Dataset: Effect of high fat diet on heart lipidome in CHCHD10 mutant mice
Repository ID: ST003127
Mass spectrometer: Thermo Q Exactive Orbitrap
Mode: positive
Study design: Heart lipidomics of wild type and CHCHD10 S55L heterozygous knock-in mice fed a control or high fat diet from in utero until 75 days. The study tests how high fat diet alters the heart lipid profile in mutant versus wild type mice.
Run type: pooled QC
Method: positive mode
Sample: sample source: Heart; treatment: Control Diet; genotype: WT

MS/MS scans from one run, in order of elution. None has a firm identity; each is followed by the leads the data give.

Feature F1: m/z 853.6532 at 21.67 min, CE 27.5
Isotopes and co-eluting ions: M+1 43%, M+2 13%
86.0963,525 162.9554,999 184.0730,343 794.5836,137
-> Probably SM 42:1;O2, C47H95N2O6P, as [M+K]+. This ion alone may not settle the call.

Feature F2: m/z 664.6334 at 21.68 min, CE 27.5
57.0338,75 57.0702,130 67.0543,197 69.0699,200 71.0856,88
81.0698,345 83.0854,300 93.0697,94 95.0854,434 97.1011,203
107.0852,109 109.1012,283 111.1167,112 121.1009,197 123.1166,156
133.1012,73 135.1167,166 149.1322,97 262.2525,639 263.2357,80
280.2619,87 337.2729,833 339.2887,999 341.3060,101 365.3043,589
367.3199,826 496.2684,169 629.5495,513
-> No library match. Candidate ion formulas, none certain: C41H82N3O3+ 0.32. By mass alone: 109.1012 C8H13+, 97.1011 C7H13+, 95.0854 C7H11+, 83.0854 C6H11+, 81.0698 C6H9+. The spectrum may be mixed.

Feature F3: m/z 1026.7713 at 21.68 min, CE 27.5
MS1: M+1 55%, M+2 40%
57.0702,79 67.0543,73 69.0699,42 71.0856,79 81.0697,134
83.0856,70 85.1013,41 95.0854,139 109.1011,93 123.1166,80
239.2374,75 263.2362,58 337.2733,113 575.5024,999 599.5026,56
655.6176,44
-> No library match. No formula scored well. By mass alone: 123.1166 C9H15+, 109.1011 C8H13+, 95.0854 C7H11+, 81.0697 C6H9+, 57.0702 C4H9+.

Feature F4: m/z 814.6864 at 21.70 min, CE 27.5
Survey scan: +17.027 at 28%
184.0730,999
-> Lipid SM 42:2;O2 (C47H93N2O6P, [M+H]+); chains and positions are not fixed. What was isolated is the M+1 isotope of that ion.

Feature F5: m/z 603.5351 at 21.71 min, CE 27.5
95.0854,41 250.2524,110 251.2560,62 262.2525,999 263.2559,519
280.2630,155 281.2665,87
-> The ion is C39H71O4+. This scan alone may not settle the call. Much of the strong signal is not assigned to this ion. The spectrum may be mixed.

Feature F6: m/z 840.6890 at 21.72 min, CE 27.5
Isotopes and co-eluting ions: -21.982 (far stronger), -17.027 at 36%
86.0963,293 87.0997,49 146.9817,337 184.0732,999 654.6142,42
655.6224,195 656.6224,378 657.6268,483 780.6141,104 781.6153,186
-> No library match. No formula scored well. Mass differences fit C3H9N to 781.6153. By mass alone: 86.0963 C5H12N+.

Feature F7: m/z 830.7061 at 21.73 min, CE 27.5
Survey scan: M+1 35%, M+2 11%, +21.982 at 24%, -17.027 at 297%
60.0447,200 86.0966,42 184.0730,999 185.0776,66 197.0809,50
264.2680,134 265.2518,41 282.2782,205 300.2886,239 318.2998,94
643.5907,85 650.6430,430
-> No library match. No formula scored well. Mass differences fit C6H12O6 to 650.6430. By mass alone: 60.0447 C2H6NO+.

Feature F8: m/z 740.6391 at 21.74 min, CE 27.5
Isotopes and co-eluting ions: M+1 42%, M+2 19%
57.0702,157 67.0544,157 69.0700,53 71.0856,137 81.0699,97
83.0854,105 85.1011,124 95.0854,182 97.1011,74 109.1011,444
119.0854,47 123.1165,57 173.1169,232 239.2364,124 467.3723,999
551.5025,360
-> Tentative composition C44H86NO7+.

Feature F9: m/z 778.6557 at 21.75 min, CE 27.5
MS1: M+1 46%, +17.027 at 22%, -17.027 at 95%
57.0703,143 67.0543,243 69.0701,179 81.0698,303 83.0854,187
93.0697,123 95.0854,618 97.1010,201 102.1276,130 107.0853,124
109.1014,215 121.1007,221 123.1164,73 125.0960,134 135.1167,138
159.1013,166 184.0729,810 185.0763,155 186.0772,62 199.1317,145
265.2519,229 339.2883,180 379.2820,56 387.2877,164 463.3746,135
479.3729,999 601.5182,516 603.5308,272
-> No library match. No formula scored well. By mass alone: 121.1007 C9H13+, 109.1014 C8H13+, 95.0854 C7H11+, 81.0698 C6H9+, 67.0543 C5H7+.

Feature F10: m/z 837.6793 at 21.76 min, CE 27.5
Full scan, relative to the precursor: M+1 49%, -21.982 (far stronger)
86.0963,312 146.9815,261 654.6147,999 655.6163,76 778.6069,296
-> Probably SM 42:1;O2, C47H95N2O6P, as [M+Na]+.

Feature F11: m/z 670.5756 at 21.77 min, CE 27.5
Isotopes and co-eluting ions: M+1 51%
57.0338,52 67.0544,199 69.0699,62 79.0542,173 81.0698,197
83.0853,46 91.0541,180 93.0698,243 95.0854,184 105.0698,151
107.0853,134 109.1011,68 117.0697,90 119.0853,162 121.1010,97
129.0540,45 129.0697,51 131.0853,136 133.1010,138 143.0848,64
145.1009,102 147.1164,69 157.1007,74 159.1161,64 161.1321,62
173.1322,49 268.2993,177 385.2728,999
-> Likely formula C43H72O4 ([M+NH4]+, ion C43H76NO4+).

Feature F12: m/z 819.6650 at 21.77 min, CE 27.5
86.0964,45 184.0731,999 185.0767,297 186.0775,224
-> Lipid PC 38:0 (C46H92NO8P, [M+H]+); chains and positions are not fixed. What was isolated is the M+1 isotope of that ion. The spectrum may be mixed.

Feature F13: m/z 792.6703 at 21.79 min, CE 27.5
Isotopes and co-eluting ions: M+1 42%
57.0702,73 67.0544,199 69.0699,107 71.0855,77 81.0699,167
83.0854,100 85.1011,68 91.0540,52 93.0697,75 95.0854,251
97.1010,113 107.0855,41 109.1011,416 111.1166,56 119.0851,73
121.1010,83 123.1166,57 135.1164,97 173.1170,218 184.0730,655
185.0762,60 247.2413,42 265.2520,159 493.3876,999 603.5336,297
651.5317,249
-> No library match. No formula scored well. By mass alone: 173.1170 C9H17O3+, 109.1011 C8H13+, 95.0854 C7H11+, 81.0699 C6H9+, 67.0544 C5H7+.

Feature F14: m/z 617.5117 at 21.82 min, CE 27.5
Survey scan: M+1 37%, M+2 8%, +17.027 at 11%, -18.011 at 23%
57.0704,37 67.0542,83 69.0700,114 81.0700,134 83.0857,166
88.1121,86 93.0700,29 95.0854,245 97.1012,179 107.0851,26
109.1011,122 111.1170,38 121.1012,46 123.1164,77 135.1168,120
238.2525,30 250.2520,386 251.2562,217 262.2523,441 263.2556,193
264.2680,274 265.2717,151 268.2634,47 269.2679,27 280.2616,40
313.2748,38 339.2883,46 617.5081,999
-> The ion is C37H70NaO5+. This ion alone may not settle the call.

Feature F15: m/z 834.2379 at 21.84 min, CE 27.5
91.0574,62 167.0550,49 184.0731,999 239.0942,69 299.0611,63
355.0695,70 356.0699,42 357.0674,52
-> Likely siloxane background ion. The spectrum may be mixed.

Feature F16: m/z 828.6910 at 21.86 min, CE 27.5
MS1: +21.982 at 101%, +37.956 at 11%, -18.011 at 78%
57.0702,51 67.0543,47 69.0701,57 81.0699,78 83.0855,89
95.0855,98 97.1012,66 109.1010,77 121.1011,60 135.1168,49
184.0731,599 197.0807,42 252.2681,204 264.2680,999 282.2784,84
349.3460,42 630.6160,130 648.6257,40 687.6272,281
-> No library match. No formula scored well. By mass alone: 109.1010 C8H13+, 97.1012 C7H13+, 95.0855 C7H11+, 83.0855 C6H11+, 81.0699 C6H9+.

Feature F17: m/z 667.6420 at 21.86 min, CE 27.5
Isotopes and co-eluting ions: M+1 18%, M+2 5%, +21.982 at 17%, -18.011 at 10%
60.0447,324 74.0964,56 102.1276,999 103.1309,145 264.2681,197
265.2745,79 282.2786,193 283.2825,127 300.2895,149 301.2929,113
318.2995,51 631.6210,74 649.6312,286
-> Probably Cer 42:1;O3, C42H83NO4, as [M+H]+. What was isolated is the M+1 isotope of that ion.

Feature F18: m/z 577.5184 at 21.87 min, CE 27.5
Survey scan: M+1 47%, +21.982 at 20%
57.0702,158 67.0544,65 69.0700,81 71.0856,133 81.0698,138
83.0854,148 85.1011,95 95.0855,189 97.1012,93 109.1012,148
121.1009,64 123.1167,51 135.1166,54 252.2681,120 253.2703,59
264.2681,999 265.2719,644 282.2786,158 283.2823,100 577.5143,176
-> Tentative composition C37H69O4+. This scan alone may not settle the call. Much of the strong signal is not assigned to this ion.

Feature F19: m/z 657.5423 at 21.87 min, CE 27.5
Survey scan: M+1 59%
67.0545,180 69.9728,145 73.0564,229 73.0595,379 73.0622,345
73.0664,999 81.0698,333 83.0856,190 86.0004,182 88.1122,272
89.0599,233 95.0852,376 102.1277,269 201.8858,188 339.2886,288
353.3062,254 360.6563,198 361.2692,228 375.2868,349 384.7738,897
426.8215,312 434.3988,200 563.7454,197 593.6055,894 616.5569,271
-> The ion is C40H74NaO5+. This ion alone may not settle the call.
